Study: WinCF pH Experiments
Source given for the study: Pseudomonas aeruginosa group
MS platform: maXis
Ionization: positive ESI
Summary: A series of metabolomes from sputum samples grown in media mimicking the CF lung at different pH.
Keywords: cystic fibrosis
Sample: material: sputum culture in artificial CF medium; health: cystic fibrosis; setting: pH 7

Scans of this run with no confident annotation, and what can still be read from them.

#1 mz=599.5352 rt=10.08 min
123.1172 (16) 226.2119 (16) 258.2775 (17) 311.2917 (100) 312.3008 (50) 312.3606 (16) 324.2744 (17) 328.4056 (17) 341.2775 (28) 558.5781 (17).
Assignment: Ion formula probably C35H71N2O5+.

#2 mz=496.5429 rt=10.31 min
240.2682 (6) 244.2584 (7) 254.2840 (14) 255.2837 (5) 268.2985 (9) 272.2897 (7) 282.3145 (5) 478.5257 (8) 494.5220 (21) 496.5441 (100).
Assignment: Ion formula probably C33H70NO+. A better scan would help confirm this.

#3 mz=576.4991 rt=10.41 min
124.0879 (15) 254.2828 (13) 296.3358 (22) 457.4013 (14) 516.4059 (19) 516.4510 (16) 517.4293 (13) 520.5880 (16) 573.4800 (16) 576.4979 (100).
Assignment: Ion formula probably C34H67NNaO4+. Another ion of the same compound would help confirm this.

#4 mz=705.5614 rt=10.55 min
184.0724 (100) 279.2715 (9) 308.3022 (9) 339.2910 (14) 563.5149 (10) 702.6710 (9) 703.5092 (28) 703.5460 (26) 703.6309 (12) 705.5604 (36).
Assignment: Formula: undetermined. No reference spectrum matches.

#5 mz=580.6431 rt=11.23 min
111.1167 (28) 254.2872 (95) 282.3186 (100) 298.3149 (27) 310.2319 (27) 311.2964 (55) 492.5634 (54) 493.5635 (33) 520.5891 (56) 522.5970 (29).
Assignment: Ion formula probably C39H82NO+. A better scan would help confirm this. Much of the strong signal is not assigned to this ion.

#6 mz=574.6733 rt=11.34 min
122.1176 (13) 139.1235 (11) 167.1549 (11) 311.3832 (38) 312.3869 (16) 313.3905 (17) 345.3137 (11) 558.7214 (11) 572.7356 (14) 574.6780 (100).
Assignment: Fragments with one fitting formula: 167.1549 C10H19N2+, 139.1235 C8H15N2+. Formula: undetermined. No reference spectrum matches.

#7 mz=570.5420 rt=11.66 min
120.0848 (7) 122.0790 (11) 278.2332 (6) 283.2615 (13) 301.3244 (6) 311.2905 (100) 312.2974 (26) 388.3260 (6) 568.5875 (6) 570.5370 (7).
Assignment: Ion formula probably C35H72NO4+. A better scan would help confirm this. Much of the strong signal is not assigned to this ion.

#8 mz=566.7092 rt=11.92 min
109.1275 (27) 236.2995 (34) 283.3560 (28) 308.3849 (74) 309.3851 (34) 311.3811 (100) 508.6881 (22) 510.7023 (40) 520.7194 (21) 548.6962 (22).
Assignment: Losses from the precursor: H2O to 548.6962. Formula: undetermined. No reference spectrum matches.

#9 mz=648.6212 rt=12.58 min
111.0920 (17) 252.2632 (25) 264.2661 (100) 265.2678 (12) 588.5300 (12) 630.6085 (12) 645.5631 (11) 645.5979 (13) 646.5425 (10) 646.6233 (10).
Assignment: Losses from the precursor: H2O to 630.6085. Fragments with one fitting formula: 111.0920 C6H11N2+. Formula: undetermined. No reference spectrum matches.

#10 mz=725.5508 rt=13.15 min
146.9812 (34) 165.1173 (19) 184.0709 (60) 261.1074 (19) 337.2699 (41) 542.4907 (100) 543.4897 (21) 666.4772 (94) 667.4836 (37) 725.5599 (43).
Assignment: Losses from the precursor: C3H9N to 666.4772. Formula: undetermined. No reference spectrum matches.
